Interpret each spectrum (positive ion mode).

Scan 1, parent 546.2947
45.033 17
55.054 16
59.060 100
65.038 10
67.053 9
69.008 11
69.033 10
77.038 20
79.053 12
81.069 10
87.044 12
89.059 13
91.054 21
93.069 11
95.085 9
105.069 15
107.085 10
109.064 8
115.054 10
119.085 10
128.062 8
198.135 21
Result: By mass alone: 119.085 C9H11+, 107.085 C8H11+, 91.054 C7H7+. tR 558 s.

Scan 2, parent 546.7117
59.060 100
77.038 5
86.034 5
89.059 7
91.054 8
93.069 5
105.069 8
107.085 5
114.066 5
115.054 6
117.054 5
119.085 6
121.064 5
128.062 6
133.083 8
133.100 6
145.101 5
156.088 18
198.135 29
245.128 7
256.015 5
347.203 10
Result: By mass alone: 119.085 C9H11+, 107.085 C8H11+, 91.054 C7H7+. tR 558 s.

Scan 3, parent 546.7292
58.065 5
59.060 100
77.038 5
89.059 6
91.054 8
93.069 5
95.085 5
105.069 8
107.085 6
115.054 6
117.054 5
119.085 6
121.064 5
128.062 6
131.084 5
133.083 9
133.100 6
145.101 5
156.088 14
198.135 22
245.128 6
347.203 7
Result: By mass alone: 119.085 C9H11+, 115.054 C9H7+, 107.085 C8H11+, 91.054 C7H7+. tR 559 s.

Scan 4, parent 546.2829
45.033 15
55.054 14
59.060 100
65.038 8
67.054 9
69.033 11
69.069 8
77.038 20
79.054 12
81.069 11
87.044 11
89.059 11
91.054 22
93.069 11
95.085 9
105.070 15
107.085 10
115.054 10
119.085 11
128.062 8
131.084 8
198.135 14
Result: By mass alone: 119.085 C9H11+, 107.085 C8H11+, 105.070 C8H9+, 91.054 C7H7+. tR 559 s.

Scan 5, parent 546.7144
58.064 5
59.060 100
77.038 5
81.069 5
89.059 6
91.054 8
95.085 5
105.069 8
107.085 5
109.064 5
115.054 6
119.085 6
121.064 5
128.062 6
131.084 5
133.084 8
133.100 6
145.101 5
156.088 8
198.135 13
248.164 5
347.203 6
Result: By mass alone: 107.085 C8H11+, 91.054 C7H7+. tR 560 s.

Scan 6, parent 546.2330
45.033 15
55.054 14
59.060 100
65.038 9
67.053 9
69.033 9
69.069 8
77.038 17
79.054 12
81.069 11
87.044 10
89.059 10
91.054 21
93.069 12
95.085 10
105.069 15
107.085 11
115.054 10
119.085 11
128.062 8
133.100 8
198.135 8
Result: By mass alone: 119.085 C9H11+, 107.085 C8H11+, 105.069 C8H9+, 91.054 C7H7+. tR 560 s.

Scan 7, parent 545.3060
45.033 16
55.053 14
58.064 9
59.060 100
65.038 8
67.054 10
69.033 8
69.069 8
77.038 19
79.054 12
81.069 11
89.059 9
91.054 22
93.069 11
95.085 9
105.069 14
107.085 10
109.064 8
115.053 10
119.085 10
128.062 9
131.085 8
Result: Tentative composition C29H46NaO8+. Estimated probability 0.56. tR 562 s.
Annotated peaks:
- 45.033 = C2H5O+
- 55.053 = C4H7+
- 65.038 = C5H5+
- 67.054 = C5H7+
- 69.033 = C4H5O+
- 69.069 = C5H9+
- 77.038 = C6H5+
- 79.054 = C6H7+
- 81.069 = C6H9+
- 91.054 = C7H7+
- 93.069 = C7H9+
- 95.085 = C7H11+
- 105.069 = C8H9+
- 107.085 = C8H11+
- 109.064 = C7H9O+
- 115.053 = C9H7+
- 119.085 = C9H11+

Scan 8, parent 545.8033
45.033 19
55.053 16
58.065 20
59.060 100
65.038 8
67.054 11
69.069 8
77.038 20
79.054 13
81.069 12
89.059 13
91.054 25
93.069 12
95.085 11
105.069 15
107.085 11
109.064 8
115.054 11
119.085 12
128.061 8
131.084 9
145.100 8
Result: By mass alone: 107.085 C8H11+, 91.054 C7H7+. tR 566 s.

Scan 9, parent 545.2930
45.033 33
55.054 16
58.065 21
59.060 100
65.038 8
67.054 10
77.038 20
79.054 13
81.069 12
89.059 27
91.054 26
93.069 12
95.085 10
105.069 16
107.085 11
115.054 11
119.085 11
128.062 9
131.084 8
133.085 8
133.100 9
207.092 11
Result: By mass alone: 107.085 C8H11+, 91.054 C7H7+. tR 567 s.

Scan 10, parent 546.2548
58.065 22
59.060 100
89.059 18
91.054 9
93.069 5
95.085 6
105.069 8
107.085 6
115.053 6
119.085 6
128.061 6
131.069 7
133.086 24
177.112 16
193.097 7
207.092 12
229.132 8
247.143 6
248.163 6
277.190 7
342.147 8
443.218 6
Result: Tentative composition C26H36N5O8+. This spectrum alone may not be enough to confirm it. Estimated probability 0.55. tR 568 s.
Annotated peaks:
- 58.065 = C3H8N+
- 59.060 = C2H7N2+
- 89.059 = C4H9O2+
- 91.054 = C7H7+
- 93.069 = C7H9+
- 95.085 = C7H11+
- 105.069 = C8H9+
- 107.085 = C8H11+
- 119.085 = C9H11+
- 177.112 = C8H17O4+
- 193.097 = C10H13N2O2+
- 207.092 = C14H11N2+
- 247.143 = C14H19N2O2+
- 443.218 = C24H31N2O6+

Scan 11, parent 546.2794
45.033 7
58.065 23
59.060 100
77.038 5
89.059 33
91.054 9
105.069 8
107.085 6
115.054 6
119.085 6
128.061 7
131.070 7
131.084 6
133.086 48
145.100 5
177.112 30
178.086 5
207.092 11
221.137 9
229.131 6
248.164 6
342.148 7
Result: By mass alone: 119.085 C9H11+, 91.054 C7H7+. tR 568 s.

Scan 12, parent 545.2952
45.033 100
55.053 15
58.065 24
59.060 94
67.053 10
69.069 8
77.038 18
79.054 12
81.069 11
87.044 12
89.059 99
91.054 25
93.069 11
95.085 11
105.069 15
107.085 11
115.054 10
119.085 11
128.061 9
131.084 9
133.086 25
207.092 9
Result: By mass alone: 91.054 C7H7+. tR 569 s.

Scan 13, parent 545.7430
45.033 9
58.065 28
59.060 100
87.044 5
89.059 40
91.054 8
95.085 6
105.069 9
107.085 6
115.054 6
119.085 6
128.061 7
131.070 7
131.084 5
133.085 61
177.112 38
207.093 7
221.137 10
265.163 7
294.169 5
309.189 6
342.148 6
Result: By mass alone: 107.085 C8H11+, 91.054 C7H7+. tR 569 s.

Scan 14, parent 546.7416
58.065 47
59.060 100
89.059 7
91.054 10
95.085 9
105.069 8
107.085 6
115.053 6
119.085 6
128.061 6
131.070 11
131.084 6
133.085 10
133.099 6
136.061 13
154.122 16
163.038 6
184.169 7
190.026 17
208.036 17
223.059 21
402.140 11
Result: By mass alone: 91.054 C7H7+. tR 573 s.

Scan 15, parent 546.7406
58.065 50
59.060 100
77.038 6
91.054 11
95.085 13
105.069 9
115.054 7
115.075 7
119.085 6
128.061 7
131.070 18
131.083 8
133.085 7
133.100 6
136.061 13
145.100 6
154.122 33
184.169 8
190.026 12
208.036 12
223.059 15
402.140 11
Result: By mass alone: 154.122 C9H16NO+. tR 574 s.

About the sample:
Study organism: Water
Study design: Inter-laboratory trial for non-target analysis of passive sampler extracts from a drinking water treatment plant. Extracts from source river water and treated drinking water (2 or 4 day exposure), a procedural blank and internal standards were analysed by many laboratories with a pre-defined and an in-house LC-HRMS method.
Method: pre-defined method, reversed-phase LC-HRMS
Material: river water passive sampler extract
Tags: Network
